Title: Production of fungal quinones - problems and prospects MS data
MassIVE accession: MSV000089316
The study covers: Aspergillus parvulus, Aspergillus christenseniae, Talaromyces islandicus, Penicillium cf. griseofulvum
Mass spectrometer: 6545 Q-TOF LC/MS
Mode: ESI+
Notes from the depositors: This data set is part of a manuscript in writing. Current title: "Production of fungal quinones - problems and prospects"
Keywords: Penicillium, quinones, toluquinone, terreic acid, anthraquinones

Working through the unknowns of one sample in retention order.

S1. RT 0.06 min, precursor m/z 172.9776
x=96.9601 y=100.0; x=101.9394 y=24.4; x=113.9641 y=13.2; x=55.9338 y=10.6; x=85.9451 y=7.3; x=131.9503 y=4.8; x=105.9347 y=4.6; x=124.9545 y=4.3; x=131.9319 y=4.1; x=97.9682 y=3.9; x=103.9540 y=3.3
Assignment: Likely inorganic or metal-containing ion.

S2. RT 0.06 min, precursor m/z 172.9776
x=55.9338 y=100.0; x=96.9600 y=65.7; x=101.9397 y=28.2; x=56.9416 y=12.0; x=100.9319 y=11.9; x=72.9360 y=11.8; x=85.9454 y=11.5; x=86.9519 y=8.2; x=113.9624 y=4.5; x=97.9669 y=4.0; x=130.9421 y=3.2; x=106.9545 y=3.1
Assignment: Likely inorganic or metal-containing ion.

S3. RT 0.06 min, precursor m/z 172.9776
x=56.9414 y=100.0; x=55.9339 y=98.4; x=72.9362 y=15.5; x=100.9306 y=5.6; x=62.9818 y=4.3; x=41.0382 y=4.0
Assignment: Likely inorganic or metal-containing ion.

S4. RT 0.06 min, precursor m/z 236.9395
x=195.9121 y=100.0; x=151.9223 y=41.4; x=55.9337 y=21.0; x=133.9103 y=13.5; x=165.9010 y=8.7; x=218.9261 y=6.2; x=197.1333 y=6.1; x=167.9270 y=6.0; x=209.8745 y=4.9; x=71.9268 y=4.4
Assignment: Likely inorganic or metal-containing ion.

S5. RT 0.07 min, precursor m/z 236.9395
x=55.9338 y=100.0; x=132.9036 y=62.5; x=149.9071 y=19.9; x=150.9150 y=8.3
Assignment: Likely inorganic or metal-containing ion.

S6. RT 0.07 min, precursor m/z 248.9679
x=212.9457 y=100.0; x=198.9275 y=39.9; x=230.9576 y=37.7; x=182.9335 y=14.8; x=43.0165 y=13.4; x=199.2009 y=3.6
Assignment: Likely inorganic or metal-containing ion.

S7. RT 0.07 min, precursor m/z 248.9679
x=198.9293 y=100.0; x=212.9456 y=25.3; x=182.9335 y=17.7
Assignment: Likely inorganic or metal-containing ion.

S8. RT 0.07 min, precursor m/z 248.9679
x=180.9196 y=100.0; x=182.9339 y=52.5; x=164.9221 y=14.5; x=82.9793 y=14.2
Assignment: Likely inorganic or metal-containing ion.
